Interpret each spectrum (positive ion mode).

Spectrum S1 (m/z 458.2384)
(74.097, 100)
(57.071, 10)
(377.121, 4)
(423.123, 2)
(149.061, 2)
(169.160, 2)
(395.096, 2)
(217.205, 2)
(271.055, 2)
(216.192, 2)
Small ions: 74.097 C4H12N+. Formula candidates: C22H36NO9+ (45% of fragment height). Observed at 163 s.

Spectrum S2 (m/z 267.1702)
(267.170, 100) C14H23N2O3+ precursor
(204.138, 86) C13H18NO+ (CH5NO2 lost)
(249.159, 54)
(138.092, 46) C8H12NO+
(95.086, 35) C7H11+
(175.075, 30) C11H11O2+ (C3H12N2O lost)
(250.107, 29)
(205.085, 26)
(205.145, 25)
(161.096, 25) C11H13O+
(147.080, 25) C10H11O+
(222.112, 24) C12H16NO3+ (C2H7N lost)
(218.058, 20)
(218.031, 18)
(119.086, 18) C9H11+
(221.080, 17)
(123.080, 17) C8H11O+
(130.086, 16) C6H12NO2+
(193.085, 16) C11H13O3+ (C3H10N2 lost)
(203.069, 16)
(133.101, 16) C10H13+
(109.065, 16) C7H9O+
(149.096, 15) C10H13O+
(203.106, 15)
(222.149, 15) C13H20NO2+ (CH3NO lost)
(204.102, 14) C12H14NO2+ (C2H9NO lost)
(107.086, 14) C8H11+
(177.091, 14) C11H13O2+ (C3H10N2O lost)
Ion formula probably C14H23N2O3+. Observed at 185 s.

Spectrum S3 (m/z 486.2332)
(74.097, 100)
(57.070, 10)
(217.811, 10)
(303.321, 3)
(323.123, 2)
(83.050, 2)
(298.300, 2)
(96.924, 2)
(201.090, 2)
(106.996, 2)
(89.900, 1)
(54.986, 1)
Small ions: 74.097 C4H12N+, 57.070 C4H9+. Formula candidates: C23H36NO10+ (46% of fragment height). Observed at 207 s.

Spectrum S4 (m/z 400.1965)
(74.097, 100)
(57.071, 10) C4H9+
(319.116, 4)
(347.112, 4)
(301.107, 4)
(337.128, 4)
(336.108, 3)
(273.112, 3)
(147.081, 3)
(365.125, 3)
(201.091, 2)
(291.124, 2)
(161.059, 2)
(211.112, 2)
(149.060, 2)
(231.102, 2)
(291.085, 2)
(382.110, 2)
(159.117, 2)
(177.090, 2)
(259.098, 2)
(305.102, 2)
(197.097, 2)
(75.100, 2)
(229.085, 2)
(69.034, 2)
(141.964, 2)
(56.902, 1)
Ion formula probably C19H30NO8+. Observed at 174 s.

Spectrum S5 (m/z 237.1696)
(59.050, 100) C3H7O+
(103.076, 15) C5H11O2+
(218.263, 8)
(177.091, 5)
(191.107, 5)
(145.101, 4)
(191.068, 4)
(219.101, 4)
(173.096, 4)
(163.075, 3)
(177.054, 3)
(105.070, 3)
(149.096, 3)
(135.081, 3)
(57.034, 3)
(131.086, 3)
(149.060, 3)
(145.064, 3)
(121.102, 3)
(121.065, 3)
(93.070, 3)
(109.065, 3)
(163.112, 2)
(209.096, 2)
(192.102, 2)
(159.080, 2)
(191.085, 2)
(119.086, 2)
C11H25O5+; most likely C11H24O5 as [M+H]+. No structure assigned. Observed at 190 s.

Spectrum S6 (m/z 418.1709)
(74.097, 100) C4H12N+
(218.074, 15)
(218.101, 10)
(337.090, 9)
(365.084, 7)
(319.079, 6)
(57.071, 6) C4H9+
(319.119, 4) C17H19O6+ (CH9NO4 lost)
(355.026, 4)
(172.222, 4)
(318.379, 4)
(380.983, 4)
(252.063, 4)
(303.346, 3)
(237.122, 3)
Ion formula probably C18H28NO10+. Another ion of the same compound would help confirm this. Observed at 142 s.

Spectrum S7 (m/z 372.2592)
(74.097, 100)
(89.060, 42) C4H9O2+
(133.086, 24) C6H13O3+
(59.050, 13) C3H7O+
(57.071, 9) C4H9+
(310.179, 6)
(291.122, 5)
(337.127, 5)
(177.112, 4) C8H17O4+
(231.102, 4)
(239.148, 4)
(240.138, 3)
(309.132, 3)
(336.155, 3)
(303.333, 3)
(319.117, 3)
(309.094, 3)
(355.138, 3)
(157.101, 3)
(273.112, 3)
(328.193, 3)
(83.050, 3)
(297.188, 3)
(87.045, 3)
(245.117, 3)
(107.085, 3)
(163.075, 3)
(125.060, 3)
Ion formula probably C16H38NO8+. Observed at 207 s.

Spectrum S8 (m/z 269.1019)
(223.096, 100)
(177.091, 50) C11H13O2+ (C2H4O4 lost)
(205.085, 47) C12H13O3+ (CH2O2 + H2O lost)
(195.099, 22)
(149.096, 20) C10H13O+
(137.059, 19) C8H9O2+
(83.050, 17) C5H7O+
(153.090, 12) C9H13O2+
(135.080, 12) C9H11O+
(219.261, 12)
(179.107, 10) C11H15O2+ (C2H2O4 lost)
(111.044, 10) C6H7O2+
(147.080, 9) C10H11O+
(149.060, 9) C9H9O2+
(159.081, 9) C11H11O+
(121.065, 9) C8H9O+
(195.082, 8)
(123.080, 8) C8H11O+
(163.074, 8)
(133.100, 8)
(107.085, 8) C8H11+
(127.075, 7) C7H11O2+
(251.137, 7)
(205.122, 7)
(151.075, 7) C9H11O2+
(81.070, 7) C6H9+
(269.101, 7) C13H17O6+ precursor
(109.065, 7) C7H9O+
C13H17O6+; most likely C13H16O6 as [M+H]+. No structure assigned. Observed at 180 s.

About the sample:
Source given for the study: environmental samples
Instrument: Q Exactive
Method: LC-MS/MS positive mode, Q Exactive
Setting: CTD cast seawater
Material: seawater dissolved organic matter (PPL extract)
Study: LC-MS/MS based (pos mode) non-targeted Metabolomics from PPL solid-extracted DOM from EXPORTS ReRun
